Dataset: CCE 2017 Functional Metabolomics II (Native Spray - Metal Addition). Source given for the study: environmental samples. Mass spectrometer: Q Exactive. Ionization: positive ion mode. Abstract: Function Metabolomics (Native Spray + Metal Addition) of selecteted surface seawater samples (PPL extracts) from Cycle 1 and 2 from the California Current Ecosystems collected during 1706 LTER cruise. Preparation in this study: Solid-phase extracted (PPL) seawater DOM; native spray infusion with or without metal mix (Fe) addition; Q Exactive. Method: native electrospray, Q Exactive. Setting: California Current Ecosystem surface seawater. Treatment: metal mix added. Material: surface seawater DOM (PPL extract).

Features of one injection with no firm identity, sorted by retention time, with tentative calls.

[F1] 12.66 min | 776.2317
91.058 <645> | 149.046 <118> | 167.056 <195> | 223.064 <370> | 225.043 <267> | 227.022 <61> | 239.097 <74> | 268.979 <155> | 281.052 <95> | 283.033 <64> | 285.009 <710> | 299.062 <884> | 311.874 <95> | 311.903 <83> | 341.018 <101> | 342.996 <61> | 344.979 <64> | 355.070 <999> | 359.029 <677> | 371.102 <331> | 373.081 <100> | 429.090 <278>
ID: Likely siloxane background ion.

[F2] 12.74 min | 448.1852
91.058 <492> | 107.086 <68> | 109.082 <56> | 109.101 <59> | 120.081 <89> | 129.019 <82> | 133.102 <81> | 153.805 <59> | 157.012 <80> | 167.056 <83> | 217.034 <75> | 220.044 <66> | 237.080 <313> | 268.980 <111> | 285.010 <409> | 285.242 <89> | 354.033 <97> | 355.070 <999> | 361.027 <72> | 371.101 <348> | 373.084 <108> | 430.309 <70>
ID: Likely siloxane background ion.

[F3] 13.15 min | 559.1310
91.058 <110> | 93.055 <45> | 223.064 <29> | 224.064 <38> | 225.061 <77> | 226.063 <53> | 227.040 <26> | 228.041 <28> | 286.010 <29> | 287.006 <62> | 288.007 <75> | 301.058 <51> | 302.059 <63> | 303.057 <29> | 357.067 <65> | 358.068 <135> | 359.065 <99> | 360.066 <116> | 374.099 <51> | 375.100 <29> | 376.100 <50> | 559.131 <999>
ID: By mass alone: 93.055 C3H9O3+. No confident formula. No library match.

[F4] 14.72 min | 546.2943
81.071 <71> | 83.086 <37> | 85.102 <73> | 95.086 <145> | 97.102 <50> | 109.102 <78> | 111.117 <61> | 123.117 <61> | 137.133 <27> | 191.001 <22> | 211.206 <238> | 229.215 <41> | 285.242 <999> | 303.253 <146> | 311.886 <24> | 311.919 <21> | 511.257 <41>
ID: Composition C23H48NO11S+; not identified further.

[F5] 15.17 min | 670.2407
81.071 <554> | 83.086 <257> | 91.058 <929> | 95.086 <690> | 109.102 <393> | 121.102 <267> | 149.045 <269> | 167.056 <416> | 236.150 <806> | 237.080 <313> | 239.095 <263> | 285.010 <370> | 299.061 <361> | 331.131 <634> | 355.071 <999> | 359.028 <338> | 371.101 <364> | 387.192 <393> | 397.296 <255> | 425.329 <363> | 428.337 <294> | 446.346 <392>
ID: By mass alone: 149.045 C5H9O5+, 121.102 C9H13+, 109.102 C8H13+, 95.086 C7H11+, 83.086 C6H11+, 81.071 C6H9+. No confident formula. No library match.

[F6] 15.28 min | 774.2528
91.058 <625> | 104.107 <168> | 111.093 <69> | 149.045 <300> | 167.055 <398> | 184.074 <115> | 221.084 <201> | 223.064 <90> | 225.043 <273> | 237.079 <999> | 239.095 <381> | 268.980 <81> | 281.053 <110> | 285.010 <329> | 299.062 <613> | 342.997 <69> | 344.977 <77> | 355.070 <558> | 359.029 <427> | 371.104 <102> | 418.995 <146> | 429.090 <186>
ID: By mass alone: 149.045 C5H9O5+, 104.107 C5H14NO+. Possible markers: 104.107 (choline). No confident formula. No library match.

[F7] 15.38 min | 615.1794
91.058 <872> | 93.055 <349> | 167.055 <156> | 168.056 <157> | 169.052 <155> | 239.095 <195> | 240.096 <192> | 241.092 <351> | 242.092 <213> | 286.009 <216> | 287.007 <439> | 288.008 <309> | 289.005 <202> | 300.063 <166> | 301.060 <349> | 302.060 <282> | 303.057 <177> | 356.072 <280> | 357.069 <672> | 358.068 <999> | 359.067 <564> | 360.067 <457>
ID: By mass alone: 168.056 C10H6N3+, 93.055 C3H9O3+. No confident formula. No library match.

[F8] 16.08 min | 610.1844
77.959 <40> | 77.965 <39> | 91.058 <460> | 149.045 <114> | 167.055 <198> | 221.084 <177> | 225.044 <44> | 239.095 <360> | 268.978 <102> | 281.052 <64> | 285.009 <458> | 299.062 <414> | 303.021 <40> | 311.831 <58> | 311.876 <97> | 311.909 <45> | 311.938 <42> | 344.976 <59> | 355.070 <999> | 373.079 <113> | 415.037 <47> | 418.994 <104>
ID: Likely siloxane background ion.
